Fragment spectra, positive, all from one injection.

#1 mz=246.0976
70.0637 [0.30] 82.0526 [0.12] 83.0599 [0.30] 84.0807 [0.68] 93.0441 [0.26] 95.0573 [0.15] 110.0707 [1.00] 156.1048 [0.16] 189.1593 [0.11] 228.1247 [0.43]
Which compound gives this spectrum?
Fragments with one fitting formula: 84.0807 C5H10N+, 70.0637 C4H8N+. Possible markers: 84.0807 (lysine or pipecolate immonium), 70.0637 (proline immonium). tR 362 s.

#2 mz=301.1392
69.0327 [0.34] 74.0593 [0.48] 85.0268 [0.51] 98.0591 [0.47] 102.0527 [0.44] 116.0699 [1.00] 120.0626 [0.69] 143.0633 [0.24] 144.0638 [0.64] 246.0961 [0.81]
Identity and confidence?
Losses from the precursor: C8H13NO5 to 98.0591. Fragments with one fitting formula: 116.0699 C5H10NO2+, 102.0527 C4H8NO2+, 74.0593 C3H8NO+. tR 362 s.

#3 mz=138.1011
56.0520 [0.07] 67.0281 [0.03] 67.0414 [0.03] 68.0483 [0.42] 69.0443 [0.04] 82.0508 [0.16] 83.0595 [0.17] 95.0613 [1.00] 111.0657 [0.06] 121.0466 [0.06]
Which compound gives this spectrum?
Tentatively N-ethenyl-2-(1H-imidazol-5-yl)ethanamine, C=CNCCc1cnc[nH]1 (C7H11N3, [M+H]+). tR 362 s.
Annotated peaks: 68.0483 C4H6N+ loss of C3H6N2; 69.0443 C3H5N2+ loss of C4H7N; 83.0595 C4H7N2+ loss of C3H5N; 95.0613 C5H7N2+ loss of C2H5N
Ranked candidates for C7H11N3 [M+H]+: N-ethenyl-2-(1H-imidazol-5-yl)ethanamine, C=CNCCc1cnc[nH]1 0.58; not listed 0.42

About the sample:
Study design: Metabolites in vinegar were profiled by UPLC-QTOF-MS.
Preparation in this study: UPLC-QTOF-MS of vinegar, positive mode.
Sample metadata: run type: pooled QC; method: positive mode UPLC-QTOF
Dataset: Analysis of metabolites in vinegar using UPLC-Qtof-MS
Keywords: vinegar
MassIVE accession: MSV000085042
